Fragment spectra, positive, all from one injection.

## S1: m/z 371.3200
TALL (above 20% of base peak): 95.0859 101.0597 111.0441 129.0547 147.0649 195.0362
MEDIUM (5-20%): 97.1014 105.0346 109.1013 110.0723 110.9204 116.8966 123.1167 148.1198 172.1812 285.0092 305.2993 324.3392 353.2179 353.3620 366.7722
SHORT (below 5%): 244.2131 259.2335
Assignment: Low-mass fragments fit 172.1812 C9H22N3+, 129.0547 C6H9O3+, 123.1167 C9H15+, 111.0441 C6H7O2+, 109.1013 C8H13+, 101.0597 C5H9O2+, 97.1014 C7H13+, 95.0859 C7H11+. Retention 37.9 min.

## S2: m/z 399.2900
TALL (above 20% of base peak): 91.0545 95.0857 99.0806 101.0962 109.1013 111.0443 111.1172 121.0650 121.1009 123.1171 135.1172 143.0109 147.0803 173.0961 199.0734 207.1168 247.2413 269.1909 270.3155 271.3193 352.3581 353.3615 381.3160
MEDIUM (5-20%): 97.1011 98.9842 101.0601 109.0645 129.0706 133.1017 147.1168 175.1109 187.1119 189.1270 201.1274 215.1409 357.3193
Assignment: Low-mass fragments fit 147.1168 C11H15+, 135.1172 C10H15+, 133.1017 C10H13+, 129.0706 C10H9+, 123.1171 C9H15+, 121.1009 C9H13+, 121.0650 C8H9O+, 111.1172 C8H15+, 111.0443 C6H7O2+, 109.1013 C8H13+, 101.0962 C6H13O+, 101.0601 C5H9O2+, 99.0806 C6H11O+, 97.1011 C7H13+, 95.0857 C7H11+, 91.0545 C7H7+. Commonly read as 91.0545 (benzyl or tropylium), though other structures fit. Retention 38.0 min.

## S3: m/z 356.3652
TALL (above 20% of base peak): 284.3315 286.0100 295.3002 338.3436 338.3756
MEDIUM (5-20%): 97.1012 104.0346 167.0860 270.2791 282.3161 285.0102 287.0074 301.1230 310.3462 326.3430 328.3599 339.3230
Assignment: Low-mass fragments fit 104.0346 C3H6NO3+, 97.1012 C7H13+. Retention 38.5 min.

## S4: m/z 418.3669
TALL (above 20% of base peak): 105.0336 [C7H5O+] 132.1383 [C7H18NO+] 263.2369 [C18H31O+ (loss of C9H17NO)] 327.1133 418.3694 [C27H48NO2+ precursor]
MEDIUM (5-20%): 91.0545 [C7H7+] 100.1123 [C6H14N+] 109.1002 111.1177 [C8H15+] 117.0700 [C9H9+] 133.1413 135.0814 [C9H11O+] 149.0589 232.1452 274.1880 287.3158 288.2047 312.1036 313.1093 328.1209 362.1610 382.3168 400.3257 400.3616 401.1654 404.1530
SHORT (below 5%): 106.9113 109.0651 [C7H9O+] 323.9636 330.7230 407.6607
Assignment: Ion formula probably C27H48NO2+. A better scan would help confirm this. (p = 0.78). Retention 37.9 min.
Chance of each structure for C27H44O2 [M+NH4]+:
- alfacalcidol, C=C1C(=CC=C2CCCC3(C)C2CCC3C(C)CCCC(C)C)CC(O)CC1O (0.15)
- Calcidiol, C=C1CCC(O)CC1=CC=C1CCCC2(C)C1CCC2C(C)CCCC(C)(C)O (0.04)
- none of these (0.81)

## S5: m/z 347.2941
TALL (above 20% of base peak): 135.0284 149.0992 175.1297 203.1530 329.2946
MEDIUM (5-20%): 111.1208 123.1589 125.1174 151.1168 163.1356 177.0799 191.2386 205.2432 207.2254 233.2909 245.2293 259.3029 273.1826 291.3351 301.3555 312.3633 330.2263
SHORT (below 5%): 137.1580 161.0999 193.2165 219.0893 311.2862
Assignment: Ion formula C23H39O2+; adduct and structure open. A better scan would help confirm this. Much of the strong signal is not assigned to this ion. Retention 37.7 min.

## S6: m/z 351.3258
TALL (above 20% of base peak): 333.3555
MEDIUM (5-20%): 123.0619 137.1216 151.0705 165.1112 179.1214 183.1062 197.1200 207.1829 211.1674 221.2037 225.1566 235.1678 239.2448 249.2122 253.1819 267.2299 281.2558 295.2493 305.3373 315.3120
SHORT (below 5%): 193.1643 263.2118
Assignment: Ion formula C23H43O2+; adduct and structure open. A better scan would help confirm this. Much of the strong signal is not assigned to this ion. Retention 37.6 min.

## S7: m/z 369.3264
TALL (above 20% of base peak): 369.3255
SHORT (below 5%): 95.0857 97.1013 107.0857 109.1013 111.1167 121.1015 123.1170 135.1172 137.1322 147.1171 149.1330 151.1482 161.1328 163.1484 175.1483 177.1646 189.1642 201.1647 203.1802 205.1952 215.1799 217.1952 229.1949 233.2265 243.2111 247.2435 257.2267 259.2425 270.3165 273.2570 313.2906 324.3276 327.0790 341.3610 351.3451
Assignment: Low-mass fragments fit 163.1484 C12H19+, 161.1328 C12H17+, 151.1482 C11H19+, 149.1330 C11H17+, 147.1171 C11H15+, 137.1322 C10H17+, 135.1172 C10H15+, 123.1170 C9H15+, 121.1015 C9H13+, 111.1167 C8H15+, 109.1013 C8H13+, 107.0857 C8H11+, 97.1013 C7H13+, 95.0857 C7H11+. Retention 38.7 min.

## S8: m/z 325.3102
TALL (above 20% of base peak): 91.0543 [C7H7+] 95.0858 [C7H11+] 97.1013 [C7H13+] 105.0336 105.0701 [C8H9+] 109.1014 [C8H13+] 111.1174 [C8H15+] 123.1170 [C9H15+] 137.1323 [C10H17+ (loss of C11H24O2)] 193.1024 205.1017 221.0965 239.2373 [C16H31O+ (loss of C5H10O)] 247.1117 257.2483 [C16H33O2+ (loss of C5H8)] 282.3171 283.3185 307.1501 307.2993 [C21H39O+ (loss of H2O)]
MEDIUM (5-20%): 125.1334 [C9H17+] 129.0927 135.1171 [C10H15+ (loss of C11H26O2)] 151.1485 [C11H19+ (loss of C10H22O2)] 219.1188 221.2265 [C16H29+ (loss of C5H12O2)] 289.2894 [C21H37+ (loss of 2 H2O)]
Assignment: Ion formula C21H41O2+; adduct and structure open. (p = 0.93). Retention 38.1 min.

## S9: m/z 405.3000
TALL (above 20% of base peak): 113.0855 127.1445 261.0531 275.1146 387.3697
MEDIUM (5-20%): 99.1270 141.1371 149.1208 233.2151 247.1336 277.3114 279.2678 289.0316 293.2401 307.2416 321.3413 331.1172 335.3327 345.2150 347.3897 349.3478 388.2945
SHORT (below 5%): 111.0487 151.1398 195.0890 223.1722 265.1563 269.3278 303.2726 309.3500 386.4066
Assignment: Ion formula C25H41O4+; adduct and structure open. A better scan would help confirm this. Much of the strong signal is not assigned to this ion. Retention 37.9 min.

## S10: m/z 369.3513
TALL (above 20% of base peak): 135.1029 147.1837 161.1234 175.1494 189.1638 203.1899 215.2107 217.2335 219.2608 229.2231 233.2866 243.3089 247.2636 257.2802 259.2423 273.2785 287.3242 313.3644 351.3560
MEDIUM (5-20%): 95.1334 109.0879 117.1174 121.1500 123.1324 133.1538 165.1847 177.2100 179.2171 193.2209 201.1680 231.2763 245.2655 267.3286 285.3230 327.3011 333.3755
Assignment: Ion formula C27H45+; adduct and structure open. A better scan would help confirm this. Much of the strong signal is not assigned to this ion. Retention 37.7 min.

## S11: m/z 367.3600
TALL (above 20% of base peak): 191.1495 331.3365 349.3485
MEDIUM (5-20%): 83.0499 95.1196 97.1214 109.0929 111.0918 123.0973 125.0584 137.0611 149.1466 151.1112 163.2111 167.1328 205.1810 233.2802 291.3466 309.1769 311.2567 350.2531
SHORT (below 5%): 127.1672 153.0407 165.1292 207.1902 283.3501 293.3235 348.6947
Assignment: Low-mass fragments fit 111.0918 C6H11N2+, 83.0499 C5H7O+. Retention 38.7 min.

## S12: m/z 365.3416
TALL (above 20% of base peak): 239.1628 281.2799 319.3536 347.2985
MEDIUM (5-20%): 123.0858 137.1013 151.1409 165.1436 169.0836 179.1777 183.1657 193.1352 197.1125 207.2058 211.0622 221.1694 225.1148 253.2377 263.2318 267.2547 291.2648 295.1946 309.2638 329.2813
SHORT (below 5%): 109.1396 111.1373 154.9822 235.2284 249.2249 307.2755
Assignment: Ion formula C24H45O2+; adduct and structure open. A better scan would help confirm this. Much of the strong signal is not assigned to this ion. Retention 38.9 min.

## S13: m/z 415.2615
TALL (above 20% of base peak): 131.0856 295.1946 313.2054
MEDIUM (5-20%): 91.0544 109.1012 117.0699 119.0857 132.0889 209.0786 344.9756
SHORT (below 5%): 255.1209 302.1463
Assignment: Low-mass fragments fit 131.0856 C10H11+, 119.0857 C9H11+, 117.0699 C9H9+, 109.1012 C8H13+, 91.0544 C7H7+. Retention 38.7 min.

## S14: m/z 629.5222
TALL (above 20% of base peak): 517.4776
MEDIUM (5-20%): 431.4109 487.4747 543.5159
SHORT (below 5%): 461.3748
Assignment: Ranked ion formulas (unconfirmed): C39H69N2O4+, score 0.11. Retention 38.4 min.

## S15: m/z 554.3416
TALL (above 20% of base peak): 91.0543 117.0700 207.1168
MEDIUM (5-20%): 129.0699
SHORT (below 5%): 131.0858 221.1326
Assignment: Ranked ion formulas (unconfirmed): C40H44NO+, score 0.61. The first would be C40H43NO as [M+H]+. Under C40H44NO+: main product ions: 221.1326 C17H17+, 207.1168 C16H15+, 131.0858 C10H11+, 129.0699 C10H9+, 117.0700 C9H9+, 91.0543 C7H7+. Retention 37.9 min.

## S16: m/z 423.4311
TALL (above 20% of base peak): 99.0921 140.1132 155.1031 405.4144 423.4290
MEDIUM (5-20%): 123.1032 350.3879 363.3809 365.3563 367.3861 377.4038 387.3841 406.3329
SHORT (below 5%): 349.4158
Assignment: Ion formula probably C27H55N2O+. A better scan would help confirm this. Retention 38.0 min.

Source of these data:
Sample origin: Homo sapiens
Acquired on: LTQ Orbitrap Velos
Time: 36 h
Method: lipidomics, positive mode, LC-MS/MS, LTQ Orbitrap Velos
Material: primary human airway epithelial cells
Treatment: mock infection
Extract: MPLEx chloroform/methanol, lipid phase
Project: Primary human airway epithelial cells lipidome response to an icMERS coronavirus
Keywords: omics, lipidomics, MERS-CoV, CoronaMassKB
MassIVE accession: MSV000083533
